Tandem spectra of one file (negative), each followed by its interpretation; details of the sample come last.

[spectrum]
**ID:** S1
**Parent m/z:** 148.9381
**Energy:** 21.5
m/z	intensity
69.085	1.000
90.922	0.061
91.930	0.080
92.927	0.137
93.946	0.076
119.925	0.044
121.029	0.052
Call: Reads as inorganic or metal-containing ion. This scan alone may not settle the call. The spectrum may be mixed. tR 439 s.

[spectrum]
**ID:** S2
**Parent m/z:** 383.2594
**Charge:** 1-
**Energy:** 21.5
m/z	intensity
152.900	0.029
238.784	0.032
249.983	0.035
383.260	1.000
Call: Tentative composition C25H35O3-. tR 455 s.

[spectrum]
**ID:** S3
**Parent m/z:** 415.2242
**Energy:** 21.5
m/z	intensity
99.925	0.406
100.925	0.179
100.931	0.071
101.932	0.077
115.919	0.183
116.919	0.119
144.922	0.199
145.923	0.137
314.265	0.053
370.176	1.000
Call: Tentative composition C23H31N2O5-. This scan alone may not settle the call. Some main peaks are unassigned, so the spectrum may be mixed. The spectrum may be mixed. tR 458 s.

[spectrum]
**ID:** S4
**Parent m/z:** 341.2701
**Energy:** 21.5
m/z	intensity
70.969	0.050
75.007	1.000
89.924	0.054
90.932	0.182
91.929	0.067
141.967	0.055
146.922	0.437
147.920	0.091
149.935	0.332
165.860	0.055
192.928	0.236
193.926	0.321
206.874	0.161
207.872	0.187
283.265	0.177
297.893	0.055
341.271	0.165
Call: Likely formula C20H38O4 ([M-H]-, ion C20H37O4-). Some main peaks are unassigned, so the spectrum may be mixed. The spectrum may be mixed. tR 466 s.

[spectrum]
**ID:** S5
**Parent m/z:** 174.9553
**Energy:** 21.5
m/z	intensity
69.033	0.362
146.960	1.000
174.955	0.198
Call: Reads as inorganic or metal-containing ion. This scan alone may not settle the call. tR 470 s.

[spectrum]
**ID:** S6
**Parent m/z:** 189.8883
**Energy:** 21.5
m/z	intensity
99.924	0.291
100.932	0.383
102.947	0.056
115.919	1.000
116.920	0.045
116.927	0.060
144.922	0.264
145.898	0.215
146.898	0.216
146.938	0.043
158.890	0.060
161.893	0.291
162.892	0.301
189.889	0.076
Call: Reads as inorganic or metal-containing ion. The spectrum may be mixed. tR 540 s.

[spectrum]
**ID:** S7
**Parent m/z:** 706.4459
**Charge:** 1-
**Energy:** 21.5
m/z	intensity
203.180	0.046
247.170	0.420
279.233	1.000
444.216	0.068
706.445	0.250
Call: Likely the lipid PE 34:6 (C39H66NO8P, [M-H]-). tR 583 s.
Peak formulas, by exact mass: m/z 203.180 C15H23- | m/z 247.170 C16H23O2- | m/z 279.233 C18H31O2- | m/z 444.216 C21H35NO7P- | m/z 706.445 C39H65NO8P- precursor

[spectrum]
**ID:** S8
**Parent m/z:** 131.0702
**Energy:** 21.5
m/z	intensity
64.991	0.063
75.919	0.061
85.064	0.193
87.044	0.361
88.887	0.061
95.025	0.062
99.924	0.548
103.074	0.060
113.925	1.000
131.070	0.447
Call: No annotation. The spectrum may be mixed. tR 588 s.

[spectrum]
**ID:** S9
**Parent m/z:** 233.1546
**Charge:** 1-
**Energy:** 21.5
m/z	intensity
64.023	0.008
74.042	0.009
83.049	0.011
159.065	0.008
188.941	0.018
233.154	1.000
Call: Tentative composition C15H21O2-. Another ion of the same compound would help confirm this. tR 652 s.

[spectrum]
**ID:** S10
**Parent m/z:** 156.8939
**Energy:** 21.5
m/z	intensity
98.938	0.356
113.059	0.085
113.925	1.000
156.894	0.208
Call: Reads as inorganic or metal-containing ion. The spectrum may be mixed. tR 699 s.

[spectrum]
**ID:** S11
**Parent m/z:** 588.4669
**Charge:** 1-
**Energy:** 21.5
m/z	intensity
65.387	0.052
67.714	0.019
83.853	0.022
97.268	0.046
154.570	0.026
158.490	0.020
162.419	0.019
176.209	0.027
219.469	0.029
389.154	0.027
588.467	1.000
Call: Tentative composition C33H64NO7-. What was isolated is the M+2 isotope of that ion. tR 706 s.

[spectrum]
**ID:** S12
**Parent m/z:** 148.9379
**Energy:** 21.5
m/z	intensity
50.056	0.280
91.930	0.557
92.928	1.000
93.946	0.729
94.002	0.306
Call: Reads as inorganic or metal-containing ion. The spectrum may be mixed. tR 741 s.

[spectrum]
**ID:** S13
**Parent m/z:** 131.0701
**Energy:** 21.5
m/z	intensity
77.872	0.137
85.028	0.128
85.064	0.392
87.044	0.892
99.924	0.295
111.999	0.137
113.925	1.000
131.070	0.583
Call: Neutral losses: CH2O2 to 85.064. The spectrum may be mixed. tR 765 s.

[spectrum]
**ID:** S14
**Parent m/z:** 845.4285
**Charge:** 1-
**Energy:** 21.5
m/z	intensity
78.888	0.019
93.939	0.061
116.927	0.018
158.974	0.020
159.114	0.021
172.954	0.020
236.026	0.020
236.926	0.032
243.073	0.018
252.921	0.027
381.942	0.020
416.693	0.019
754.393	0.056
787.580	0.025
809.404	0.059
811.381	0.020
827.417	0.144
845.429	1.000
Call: Neutral losses: H2O to 827.417. tR 780 s.

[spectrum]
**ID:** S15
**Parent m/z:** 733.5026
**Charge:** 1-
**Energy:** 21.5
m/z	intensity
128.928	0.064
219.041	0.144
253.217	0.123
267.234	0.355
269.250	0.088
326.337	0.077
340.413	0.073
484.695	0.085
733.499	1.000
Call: Tentative composition C39H74O10P-. tR 805 s.

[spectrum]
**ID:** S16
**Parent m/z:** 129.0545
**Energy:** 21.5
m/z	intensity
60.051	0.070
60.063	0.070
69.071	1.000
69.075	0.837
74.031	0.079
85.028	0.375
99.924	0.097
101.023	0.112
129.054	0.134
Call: Not annotated. The spectrum may be mixed. tR 848 s.

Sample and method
Sample origin: Solanum lycopersicum
MS platform: Thermo Q Exactive Plus Orbitrap
Preparation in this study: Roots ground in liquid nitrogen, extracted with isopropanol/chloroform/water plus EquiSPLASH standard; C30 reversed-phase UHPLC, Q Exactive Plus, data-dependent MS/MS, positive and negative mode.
Run details: material: roots; treatment: hypoxia (48 h waterlogging); method: C30 reversed phase, negative mode; strain: Moneymaker; extract: isopropanol/chloroform/methanol lipid extraction
Data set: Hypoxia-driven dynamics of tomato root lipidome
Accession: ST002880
